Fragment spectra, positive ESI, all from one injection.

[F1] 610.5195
520.4216 (7) / 519.4199 (18) / 331.2260 (8) /
315.2312 (9) / 217.1955 (6) [C16H25+] / 191.1794 (25) [C14H23+] /
133.1012 (7) / 123.1171 (9) / 109.1015 (13) [C8H13+] /
107.0856 (6) [C8H11+] / 95.0860 (12) [C7H11+] / 81.0705 (7) [C6H9+] /
74.0970 (100) [C4H12N+] / 57.0705 (13) [C4H9+]
Annotation: Best ion formula, uncertain: C40H68NO3+. This ion alone may not settle the call. Confidence 0.86. RT = 11.7 min

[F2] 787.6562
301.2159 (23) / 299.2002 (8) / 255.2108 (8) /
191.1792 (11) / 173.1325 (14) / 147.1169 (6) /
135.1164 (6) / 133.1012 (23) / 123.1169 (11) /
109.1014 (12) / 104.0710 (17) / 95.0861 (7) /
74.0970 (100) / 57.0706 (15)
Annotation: Small ions: 109.1014 C8H13+, 104.0710 C4H10NO2+, 95.0861 C7H11+, 74.0970 C4H12N+. RT = 11.7 min

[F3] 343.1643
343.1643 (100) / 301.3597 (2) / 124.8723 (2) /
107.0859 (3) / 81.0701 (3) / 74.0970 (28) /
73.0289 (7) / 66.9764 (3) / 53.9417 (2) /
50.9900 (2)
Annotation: Small ions: 107.0859 C8H11+, 81.0701 C6H9+, 74.0970 C4H12N+, 73.0289 C3H5O2+. Candidate ion formulas, none certain: C19H23N2O4+ (score 0.20, explains 59%). RT = 11.7 min

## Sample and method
Source given for the study: environmental samples
MS platform: Q Exactive HF
Preparation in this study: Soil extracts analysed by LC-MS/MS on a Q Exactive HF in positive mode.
Setting: forest
Method: positive mode LC-MS/MS, Q Exactive HF
Material: forest soil
Study: Tuebingen Forest Soil Meta-Metabolome
Accession: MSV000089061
